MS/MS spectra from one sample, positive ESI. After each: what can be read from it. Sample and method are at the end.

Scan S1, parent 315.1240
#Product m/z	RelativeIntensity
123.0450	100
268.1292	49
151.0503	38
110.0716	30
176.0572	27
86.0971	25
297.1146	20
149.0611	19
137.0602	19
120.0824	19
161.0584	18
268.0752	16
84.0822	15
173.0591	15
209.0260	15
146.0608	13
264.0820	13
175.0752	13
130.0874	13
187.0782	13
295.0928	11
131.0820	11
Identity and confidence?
Reads as calcium adduct ion (CaC12H23N2O5+). Observed at 2.9 min.

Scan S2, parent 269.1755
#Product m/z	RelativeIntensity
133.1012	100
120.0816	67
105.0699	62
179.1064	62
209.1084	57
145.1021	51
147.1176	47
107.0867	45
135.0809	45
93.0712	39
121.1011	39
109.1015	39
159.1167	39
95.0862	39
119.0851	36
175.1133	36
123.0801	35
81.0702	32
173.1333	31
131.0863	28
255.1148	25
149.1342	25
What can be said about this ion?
Candidate ion formulas, none certain: C16H21N4+ (score 0.19, explains 90%). Small ions: 149.1342 C11H17+, 147.1176 C11H15+, 120.0816 C8H10N+, 109.1015 C8H13+, 107.0867 C8H11+, 95.0862 C7H11+, 93.0712 C7H9+, 81.0702 C6H9+. Observed at 2.9 min.

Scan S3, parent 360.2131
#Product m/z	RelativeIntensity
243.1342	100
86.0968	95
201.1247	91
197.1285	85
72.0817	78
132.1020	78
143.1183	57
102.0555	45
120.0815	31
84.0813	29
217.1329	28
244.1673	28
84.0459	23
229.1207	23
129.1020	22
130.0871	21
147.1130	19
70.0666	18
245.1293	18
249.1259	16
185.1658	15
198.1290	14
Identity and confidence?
Tentatively Glu-Leu-Val, CC(C)CC(NC(=O)C(N)CCC(=O)O)C(=O)NC(C(=O)O)C(C)C or a related isomer (C16H29N3O6, [M+H]+). Observed at 3.0 min.
Fragment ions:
- 249.1259: C13H17N2O3+
- 245.1293: C14H17N2O2+
- 244.1673: C11H22N3O3+
- 243.1342: C11H19N2O4+
- 229.1207: C10H17N2O4+
- 217.1329: C13H17N2O+
- 201.1247: C9H17N2O3+
- 197.1285: C10H17N2O2+
- 185.1658: C10H21N2O+
- 147.1130: C6H15N2O2+
- 143.1183: C7H15N2O+
- 132.1020: C6H14NO2+
- 130.0871: C6H12NO2+
- 129.1020: C6H13N2O+
- 120.0815: C8H10N+
- 102.0555: C4H8NO2+
- 86.0968: C5H12N+
- 84.0813: C5H10N+
- 84.0459: C4H6NO+
- 72.0817: C4H10N+
- 70.0666: C4H8N+
Ranked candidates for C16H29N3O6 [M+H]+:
- Val-Glu-Leu, CC(C)CC(NC(=O)C(CCC(=O)O)NC(=O)C(N)C(C)C)C(=O)O: 0.11
- Glu-Leu-Val, CC(C)CC(NC(=O)C(N)CCC(=O)O)C(=O)NC(C(=O)O)C(C)C: 0.06
- Val-Glu-Ile, CCC(C)C(NC(=O)C(CCC(=O)O)NC(=O)C(N)C(C)C)C(=O)O: 0.06
- Glu-Val-Leu, CC(C)CC(NC(=O)C(NC(=O)C(N)CCC(=O)O)C(C)C)C(=O)O: 0.04
- Glu-Ile-Val, CCC(C)C(NC(=O)C(N)CCC(=O)O)C(=O)NC(C(=O)O)C(C)C: 0.03
- other: 0.70

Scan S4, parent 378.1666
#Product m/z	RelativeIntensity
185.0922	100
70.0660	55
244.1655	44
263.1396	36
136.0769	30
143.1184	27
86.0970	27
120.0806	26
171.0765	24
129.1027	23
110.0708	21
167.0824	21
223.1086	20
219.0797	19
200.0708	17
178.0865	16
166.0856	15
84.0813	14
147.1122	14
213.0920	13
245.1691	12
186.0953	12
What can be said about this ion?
Likely formula C18H23N3O6 ([M+H]+, ion C18H24N3O6+). This scan alone may not settle the call. Observed at 3.0 min.
Fragment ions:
- 263.1396: C14H19N2O3+
- 223.1086: C11H15N2O3+
- 219.0797: C16H11O+
- 213.0920: C14H13O2+
- 200.0708: C12H10NO2+
- 185.0922: C8H13N2O3+
- 178.0865: C10H12NO2+
- 171.0765: C7H11N2O3+
- 167.0824: C8H11N2O2+
- 166.0856: C9H12NO2+
- 147.1122: C6H15N2O2+
- 143.1184: C7H15N2O+
- 136.0769: C8H10NO+
- 129.1027: C6H13N2O+
- 120.0806: C8H10N+
- 110.0708: C5H8N3+
- 86.0970: C5H12N+
- 84.0813: C5H10N+
- 70.0660: C4H8N+
Ranked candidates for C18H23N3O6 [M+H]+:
- Asp-Pro-Phe, NC(CC(=O)O)C(=O)N1CCCC1C(=O)NC(Cc1ccccc1)C(=O)O: 0.15
- Asp-Phe-Pro, NC(CC(=O)O)C(=O)NC(Cc1ccccc1)C(=O)N1CCCC1C(=O)O: 0.06
- Pro-Asp-Phe, O=C(O)CC(NC(=O)C1CCCN1)C(=O)NC(Cc1ccccc1)C(=O)O: 0.04
- other: 0.75

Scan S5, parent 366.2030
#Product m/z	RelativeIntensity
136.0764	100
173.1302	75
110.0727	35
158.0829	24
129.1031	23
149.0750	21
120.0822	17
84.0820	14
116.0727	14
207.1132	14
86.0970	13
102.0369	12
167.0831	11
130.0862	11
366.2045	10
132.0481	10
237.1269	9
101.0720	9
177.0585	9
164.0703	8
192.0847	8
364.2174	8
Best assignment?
Best ion formula, uncertain: C18H28N3O5+. Observed at 3.0 min.
Fragment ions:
- 366.2045: C18H28N3O5+ precursor
- 237.1269: C17H17O+
- 207.1132: C11H15N2O2+
- 173.1302: C8H17N2O2+
- 167.0831: C8H11N2O2+
- 164.0703: C9H10NO2+
- 158.0829: C7H12NO3+
- 136.0764: C8H10NO+
- 130.0862: C6H12NO2+
- 129.1031: C6H13N2O+
- 120.0822: C8H10N+
- 101.0720: C4H9N2O+
- 86.0970: C5H12N+
- 84.0820: C5H10N+
Ranked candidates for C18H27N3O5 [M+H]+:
- Tyr-Ala-Ile, CCC(C)C(NC(=O)C(C)NC(=O)C(N)Cc1ccc(O)cc1)C(=O)O: 0.07
- Ala-Tyr-Ile, CCC(C)C(NC(=O)C(Cc1ccc(O)cc1)NC(=O)C(C)N)C(=O)O: 0.06
- Tyr-Ala-Leu, CC(C)CC(NC(=O)C(C)NC(=O)C(N)Cc1ccc(O)cc1)C(=O)O: 0.05
- Ala-Tyr-Leu, CC(C)CC(NC(=O)C(Cc1ccc(O)cc1)NC(=O)C(C)N)C(=O)O: 0.04
- other: 0.78

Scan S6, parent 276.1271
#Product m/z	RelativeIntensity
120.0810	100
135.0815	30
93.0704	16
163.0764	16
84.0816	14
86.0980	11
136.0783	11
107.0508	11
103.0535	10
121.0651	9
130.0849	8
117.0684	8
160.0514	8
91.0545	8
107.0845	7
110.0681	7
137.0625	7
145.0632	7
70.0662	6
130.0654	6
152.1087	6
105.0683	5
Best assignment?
Candidate ion formulas, none certain: C12H22NO4S+ (score 0.39, explains 80%). Small ions: 152.1087 C9H14NO+, 93.0704 C7H9+, 91.0545 C7H7+, 86.0980 C5H12N+, 84.0816 C5H10N+, 70.0662 C4H8N+. Observed at 3.0 min.

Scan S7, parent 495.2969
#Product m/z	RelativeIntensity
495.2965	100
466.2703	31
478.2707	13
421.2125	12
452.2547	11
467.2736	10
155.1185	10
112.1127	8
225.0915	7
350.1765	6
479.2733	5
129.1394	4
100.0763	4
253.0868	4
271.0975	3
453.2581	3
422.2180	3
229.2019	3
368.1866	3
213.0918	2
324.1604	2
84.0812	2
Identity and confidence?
Likely formula C28H38N4O4 ([M+H]+, ion C28H39N4O4+). Observed at 3.0 min.
Fragment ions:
- 495.2965: C28H39N4O4+ precursor
- 478.2707: C28H36N3O4+ (NH3 lost)
- 466.2703: C27H36N3O4+ (CH3N lost)
- 452.2547: C26H34N3O4+ (C2H5N lost)
- 421.2125: C25H29N2O4+ (C3H10N2 lost)
- 368.1866: C22H26NO4+
- 350.1765: C22H24NO3+
- 324.1604: C20H22NO3+
- 253.0868: C16H13O3+
- 229.2019: C11H25N4O+
- 225.0915: C15H13O2+
- 213.0918: C14H13O2+
- 155.1185: C8H15N2O+
- 129.1394: C7H17N2+
- 112.1127: C7H14N+
- 100.0763: C5H10NO+
- 84.0812: C5H10N+
Ranked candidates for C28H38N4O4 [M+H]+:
- O=C1CC2NCCCNCCCCN(CCCN1)C(=O)CCc1ccc(O)c(c1)Oc1ccc2cc1 (in silico): 0.17
- other: 0.83

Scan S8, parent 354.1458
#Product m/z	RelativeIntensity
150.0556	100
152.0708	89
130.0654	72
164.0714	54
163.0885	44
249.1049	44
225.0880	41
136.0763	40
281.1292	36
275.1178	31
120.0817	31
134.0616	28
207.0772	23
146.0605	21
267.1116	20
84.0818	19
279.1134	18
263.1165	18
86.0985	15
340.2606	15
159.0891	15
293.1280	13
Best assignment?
Best ion formula, uncertain: C19H20N3O4+. Observed at 3.0 min.
Fragment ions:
- 293.1280: C18H17N2O2+ (CH3NO2 lost)
- 281.1292: C17H17N2O2+ (C2H3NO2 lost)
- 279.1134: C17H15N2O2+ (C2H5NO2 lost)
- 275.1178: C18H15N2O+ (CH5NO3 lost)
- 267.1116: C16H15N2O2+ (C3H5NO2 lost)
- 249.1049: C16H13N2O+
- 225.0880: C10H13N2O4+
- 207.0772: C10H11N2O3+
- 164.0714: C9H10NO2+
- 163.0885: C9H11N2O+
- 152.0708: C8H10NO2+
- 150.0556: C8H8NO2+
- 146.0605: C9H8NO+
- 136.0763: C8H10NO+
- 134.0616: C8H8NO+
- 130.0654: C9H8N+
- 120.0817: C8H10N+
- 84.0818: C5H10N+
Ranked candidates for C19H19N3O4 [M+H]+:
- Cc1ncc(CO)c(C2NC(C(=O)O)Cc3c2[nH]c2ccccc32)c1O: 0.50
- other: 0.50

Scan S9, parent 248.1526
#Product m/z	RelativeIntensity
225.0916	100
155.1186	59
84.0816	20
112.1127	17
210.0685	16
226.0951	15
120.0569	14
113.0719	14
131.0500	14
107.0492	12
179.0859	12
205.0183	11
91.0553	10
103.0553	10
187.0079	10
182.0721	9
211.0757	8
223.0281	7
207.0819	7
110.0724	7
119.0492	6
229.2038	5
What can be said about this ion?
Small ions: 113.0719 C5H9N2O+, 112.1127 C7H14N+, 84.0816 C5H10N+. Observed at 3.1 min.

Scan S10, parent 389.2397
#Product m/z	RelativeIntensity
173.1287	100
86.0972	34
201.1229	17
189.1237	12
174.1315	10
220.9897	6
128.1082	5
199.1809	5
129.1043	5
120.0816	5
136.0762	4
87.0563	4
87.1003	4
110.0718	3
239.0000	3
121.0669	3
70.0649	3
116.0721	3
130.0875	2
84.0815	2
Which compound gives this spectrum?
Best ion formula, uncertain: C17H33N4O6+. Observed at 3.1 min.
Fragment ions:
- 201.1229: C9H17N2O3+
- 199.1809: C11H23N2O+
- 189.1237: C8H17N2O3+
- 173.1287: C8H17N2O2+
- 136.0762: C8H10NO+
- 128.1082: C7H14NO+
- 120.0816: C8H10N+
- 87.0563: C3H7N2O+
- 86.0972: C5H12N+

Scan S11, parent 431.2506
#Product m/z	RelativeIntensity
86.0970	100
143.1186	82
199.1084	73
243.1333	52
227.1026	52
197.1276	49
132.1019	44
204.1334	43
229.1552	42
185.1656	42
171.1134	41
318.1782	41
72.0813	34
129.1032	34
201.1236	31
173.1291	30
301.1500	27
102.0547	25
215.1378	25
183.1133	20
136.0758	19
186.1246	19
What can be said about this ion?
Likely formula C19H34N4O7 ([M+H]+, ion C19H35N4O7+). This scan alone may not settle the call. Observed at 3.1 min.
Fragment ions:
- 301.1500: C12H21N4O5+
- 243.1333: C11H19N2O4+
- 229.1552: C11H21N2O3+
- 227.1026: C10H15N2O4+
- 215.1378: C10H19N2O3+
- 204.1334: C8H18N3O3+
- 201.1236: C9H17N2O3+
- 199.1084: C9H15N2O3+
- 197.1276: C10H17N2O2+
- 186.1246: C8H16N3O2+
- 185.1656: C10H21N2O+
- 183.1133: C9H15N2O2+
- 173.1291: C8H17N2O2+
- 171.1134: C8H15N2O2+
- 143.1186: C7H15N2O+
- 136.0758: C8H10NO+
- 132.1019: C6H14NO2+
- 129.1032: C6H13N2O+
- 102.0547: C4H8NO2+
- 86.0970: C5H12N+
- 72.0813: C4H10N+

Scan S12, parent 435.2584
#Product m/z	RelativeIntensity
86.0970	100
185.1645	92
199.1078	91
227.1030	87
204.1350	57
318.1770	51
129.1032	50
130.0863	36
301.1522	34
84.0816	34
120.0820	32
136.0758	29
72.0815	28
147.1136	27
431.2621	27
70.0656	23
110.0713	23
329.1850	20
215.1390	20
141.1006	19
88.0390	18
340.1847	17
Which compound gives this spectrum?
Small ions: 120.0820 C8H10N+, 88.0390 C3H6NO2+, 86.0970 C5H12N+, 84.0816 C5H10N+, 72.0815 C4H10N+, 70.0656 C4H8N+. Observed at 3.1 min.

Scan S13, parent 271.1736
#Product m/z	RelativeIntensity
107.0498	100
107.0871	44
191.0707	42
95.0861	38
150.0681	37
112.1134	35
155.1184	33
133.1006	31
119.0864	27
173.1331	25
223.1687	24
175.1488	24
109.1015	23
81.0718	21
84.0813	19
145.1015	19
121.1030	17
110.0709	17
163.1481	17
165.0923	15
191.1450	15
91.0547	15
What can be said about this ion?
Small ions: 121.1030 C9H13+, 112.1134 C7H14N+, 109.1015 C8H13+, 107.0871 C8H11+, 95.0861 C7H11+, 84.0813 C5H10N+. Observed at 3.1 min.

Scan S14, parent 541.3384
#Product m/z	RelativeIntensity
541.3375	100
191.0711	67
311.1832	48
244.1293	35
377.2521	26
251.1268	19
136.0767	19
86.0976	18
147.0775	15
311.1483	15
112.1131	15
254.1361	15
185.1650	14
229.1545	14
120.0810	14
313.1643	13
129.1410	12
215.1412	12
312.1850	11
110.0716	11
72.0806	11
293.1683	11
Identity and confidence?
Best ion formula, uncertain: C30H45N4O5+. This scan alone may not settle the call. Observed at 3.1 min.
Fragment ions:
- 541.3375: C30H45N4O5+ precursor
- 311.1832: C17H27O5+
- 293.1683: C19H21N2O+
- 244.1293: C10H18N3O4+
- 229.1545: C11H21N2O3+
- 215.1412: C10H19N2O3+
- 191.0711: C11H11O3+
- 185.1650: C10H21N2O+
- 147.0775: C5H11N2O3+
- 136.0767: C8H10NO+
- 120.0810: C8H10N+
- 112.1131: C7H14N+
- 110.0716: C5H8N3+
- 86.0976: C5H12N+
- 72.0806: C4H10N+

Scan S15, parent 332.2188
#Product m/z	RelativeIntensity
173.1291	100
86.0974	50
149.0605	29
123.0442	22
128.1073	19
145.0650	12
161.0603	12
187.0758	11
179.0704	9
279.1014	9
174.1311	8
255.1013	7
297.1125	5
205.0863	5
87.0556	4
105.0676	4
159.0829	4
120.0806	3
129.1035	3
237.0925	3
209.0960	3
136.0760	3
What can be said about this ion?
Tentatively Ser-Ile-Ile, CCC(C)C(NC(=O)C(NC(=O)C(N)CO)C(C)CC)C(=O)O or a related isomer (C15H29N3O5, [M+H]+). Observed at 3.1 min.
Fragment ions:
- 179.0704: C10H11O3+
- 173.1291: C8H17N2O2+
- 161.0603: C10H9O2+
- 149.0605: C9H9O2+
- 145.0650: C10H9O+
- 128.1073: C7H14NO+
- 87.0556: C3H7N2O+
- 86.0974: C5H12N+
Ranked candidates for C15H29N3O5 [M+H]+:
- Ser-Ile-Ile, CCC(C)C(NC(=O)C(NC(=O)C(N)CO)C(C)CC)C(=O)O: 0.08
- Ser-Leu-Leu, CC(C)CC(NC(=O)C(CC(C)C)NC(=O)C(N)CO)C(=O)O: 0.04
- Ser-Ile-Leu, CCC(C)C(NC(=O)C(N)CO)C(=O)NC(CC(C)C)C(=O)O: 0.03
- other: 0.85

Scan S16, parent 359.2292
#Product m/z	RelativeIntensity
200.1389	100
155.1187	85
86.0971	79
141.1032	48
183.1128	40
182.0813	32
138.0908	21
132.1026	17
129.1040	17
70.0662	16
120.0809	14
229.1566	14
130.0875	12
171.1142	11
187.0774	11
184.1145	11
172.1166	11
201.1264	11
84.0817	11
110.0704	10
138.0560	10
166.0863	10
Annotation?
Tentatively Asn-Ile-Leu, CCC(C)C(NC(=O)C(N)CC(N)=O)C(=O)NC(CC(C)C)C(=O)O or a related isomer (C16H30N4O5, [M+H]+). Observed at 3.1 min.
Fragment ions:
- 229.1566: C11H21N2O3+
- 201.1264: C14H17O+
- 200.1389: C9H18N3O2+
- 187.0774: C12H11O2+
- 183.1128: C9H15N2O2+
- 182.0813: C9H12NO3+
- 171.1142: C8H15N2O2+
- 166.0863: C9H12NO2+
- 155.1187: C8H15N2O+
- 141.1032: C7H13N2O+
- 138.0908: C8H12NO+
- 138.0560: C7H8NO2+
- 132.1026: C6H14NO2+
- 130.0875: C6H12NO2+
- 129.1040: C6H13N2O+
- 120.0809: C8H10N+
- 110.0704: C5H8N3+
- 86.0971: C5H12N+
- 84.0817: C5H10N+
- 70.0662: C4H8N+

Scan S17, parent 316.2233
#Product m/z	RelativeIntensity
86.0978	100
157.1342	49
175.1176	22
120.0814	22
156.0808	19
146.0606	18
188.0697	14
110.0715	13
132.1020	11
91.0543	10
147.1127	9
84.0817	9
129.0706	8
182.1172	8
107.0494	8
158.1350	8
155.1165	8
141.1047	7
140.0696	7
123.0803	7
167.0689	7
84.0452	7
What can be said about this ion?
Best ion formula, uncertain: C15H30N3O4+. This scan alone may not settle the call. Observed at 3.2 min.
Fragment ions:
- 182.1172: C10H16NO2+
- 157.1342: C8H17N2O+
- 156.0808: C11H10N+
- 147.1127: C6H15N2O2+
- 146.0606: C9H8NO+
- 140.0696: C7H10NO2+
- 132.1020: C6H14NO2+
- 129.0706: C10H9+
- 123.0803: C8H11O+
- 120.0814: C8H10N+
- 110.0715: C5H8N3+
- 107.0494: C7H7O+
- 91.0543: C7H7+
- 86.0978: C5H12N+
- 84.0817: C5H10N+
- 84.0452: C4H6NO+

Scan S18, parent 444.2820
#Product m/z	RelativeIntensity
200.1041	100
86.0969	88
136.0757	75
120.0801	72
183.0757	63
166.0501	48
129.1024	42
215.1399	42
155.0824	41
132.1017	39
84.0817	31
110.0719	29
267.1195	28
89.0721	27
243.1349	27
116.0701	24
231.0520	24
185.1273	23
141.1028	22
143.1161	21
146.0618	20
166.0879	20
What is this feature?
Likely formula C20H37N5O6 ([M+H]+, ion C20H38N5O6+). This scan alone may not settle the call. Observed at 3.2 min.
Fragment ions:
- 243.1349: C11H19N2O4+
- 231.0520: C10H7N4O3+
- 215.1399: C10H19N2O3+
- 200.1041: C8H14N3O3+
- 166.0879: C9H12NO2+
- 166.0501: C8H8NO3+
- 155.0824: C7H11N2O2+
- 146.0618: C9H8NO+
- 141.1028: C7H13N2O+
- 136.0757: C8H10NO+
- 132.1017: C6H14NO2+
- 129.1024: C6H13N2O+
- 120.0801: C8H10N+
- 116.0701: C5H10NO2+
- 110.0719: C5H8N3+
- 89.0721: C3H9N2O+
- 86.0969: C5H12N+
- 84.0817: C5H10N+

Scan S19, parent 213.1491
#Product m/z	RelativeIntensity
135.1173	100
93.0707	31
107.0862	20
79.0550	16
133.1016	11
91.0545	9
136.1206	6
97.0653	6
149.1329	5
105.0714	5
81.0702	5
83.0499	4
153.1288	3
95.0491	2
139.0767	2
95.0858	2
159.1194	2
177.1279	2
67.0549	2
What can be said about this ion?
Ion formula C12H21O3+; adduct and structure open. This scan alone may not settle the call. Observed at 3.2 min.
Fragment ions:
- 149.1329: C11H17+ (CH2O2 + H2O lost)
- 135.1173: C10H15+ (C2H6O3 lost)
- 133.1016: C10H13+ (C2H8O3 lost)
- 107.0862: C8H11+
- 105.0714: C8H9+
- 97.0653: C6H9O+
- 93.0707: C7H9+
- 91.0545: C7H7+
- 81.0702: C6H9+
- 79.0550: C6H7+
Ranked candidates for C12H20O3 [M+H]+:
- Dihydrojasmonic Acid, CCCCCC1C(=O)CCC1CC(=O)O: 0.17
- other: 0.83

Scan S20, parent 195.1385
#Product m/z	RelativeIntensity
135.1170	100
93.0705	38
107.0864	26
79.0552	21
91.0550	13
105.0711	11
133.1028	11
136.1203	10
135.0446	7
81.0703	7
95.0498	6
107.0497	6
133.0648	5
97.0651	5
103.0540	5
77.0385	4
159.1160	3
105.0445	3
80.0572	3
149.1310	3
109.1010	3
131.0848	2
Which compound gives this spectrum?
Ion formula C12H19O2+; adduct and structure open. This scan alone may not settle the call. Observed at 3.2 min.
Fragment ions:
- 135.1170: C10H15+ (C2H4O2 lost)
- 133.1028: C10H13+ (C2H6O2 lost)
- 133.0648: C9H9O+ (C3H10O lost)
- 107.0864: C8H11+ (C4H8O2 lost)
- 107.0497: C7H7O+ (C5H12O lost)
- 105.0711: C8H9+ (C4H10O2 lost)
- 103.0540: C8H7+ (C4H12O2 lost)
- 97.0651: C6H9O+ (C6H10O lost)
- 95.0498: C6H7O+
- 93.0705: C7H9+
- 91.0550: C7H7+
- 81.0703: C6H9+
- 79.0552: C6H7+
- 77.0385: C6H5+

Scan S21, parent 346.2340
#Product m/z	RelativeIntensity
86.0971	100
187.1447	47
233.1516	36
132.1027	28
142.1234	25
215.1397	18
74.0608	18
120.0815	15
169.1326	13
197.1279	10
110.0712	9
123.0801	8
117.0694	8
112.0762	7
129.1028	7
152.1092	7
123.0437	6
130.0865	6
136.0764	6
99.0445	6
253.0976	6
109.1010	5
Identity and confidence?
Tentatively Thr-Leu-Ile, CCC(C)C(NC(=O)C(CC(C)C)NC(=O)C(N)C(C)O)C(=O)O or a related isomer (C16H31N3O5, [M+H]+). Observed at 3.3 min.
Fragment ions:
- 233.1516: C10H21N2O4+
- 215.1397: C10H19N2O3+
- 197.1279: C10H17N2O2+
- 187.1447: C9H19N2O2+
- 169.1326: C9H17N2O+
- 142.1234: C8H16NO+
- 136.0764: C8H10NO+
- 132.1027: C6H14NO2+
- 130.0865: C6H12NO2+
- 129.1028: C6H13N2O+
- 123.0801: C8H11O+
- 120.0815: C8H10N+
- 117.0694: C9H9+
- 112.0762: C6H10NO+
- 110.0712: C5H8N3+
- 109.1010: C8H13+
- 99.0445: C5H7O2+
- 86.0971: C5H12N+
- 74.0608: C3H8NO+

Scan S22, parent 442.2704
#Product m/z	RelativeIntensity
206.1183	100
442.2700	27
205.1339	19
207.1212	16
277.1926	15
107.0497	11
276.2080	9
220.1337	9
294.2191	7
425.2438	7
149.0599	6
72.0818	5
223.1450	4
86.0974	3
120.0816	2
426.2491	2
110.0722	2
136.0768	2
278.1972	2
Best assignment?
Likely formula C25H35N3O4 ([M+H]+, ion C25H36N3O4+). Observed at 3.3 min.
Fragment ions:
- 442.2700: C25H36N3O4+ precursor
- 425.2438: C25H33N2O4+ (NH3 lost)
- 294.2191: C16H28N3O2+
- 277.1926: C16H25N2O2+
- 276.2080: C16H26N3O+
- 223.1450: C12H19N2O2+
- 220.1337: C13H18NO2+
- 206.1183: C12H16NO2+
- 205.1339: C12H17N2O+
- 149.0599: C9H9O2+
- 107.0497: C7H7O+
- 72.0818: C4H10N+
Ranked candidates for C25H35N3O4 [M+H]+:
- NCCCCN(CCCNC(=O)CCc1ccc(O)cc1)C(=O)CCc1ccc(O)cc1 (in silico): 0.11
- O=C(CCc1ccc(O)cc1)NCCCCNCCCNC(=O)CCc1ccc(O)cc1 (in silico): 0.05
- other: 0.84

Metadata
Organism or sample type: Mus musculus
MS platform: maXis
Preparation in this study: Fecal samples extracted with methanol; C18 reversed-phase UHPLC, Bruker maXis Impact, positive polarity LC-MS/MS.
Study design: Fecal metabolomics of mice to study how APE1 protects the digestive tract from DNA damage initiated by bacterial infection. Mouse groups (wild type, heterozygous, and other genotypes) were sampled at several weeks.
Sample metadata: extract: methanol; material: feces; method: C18 RP-UHPLC, positive mode, maXis Impact
Title: SEED Mouse Fecal
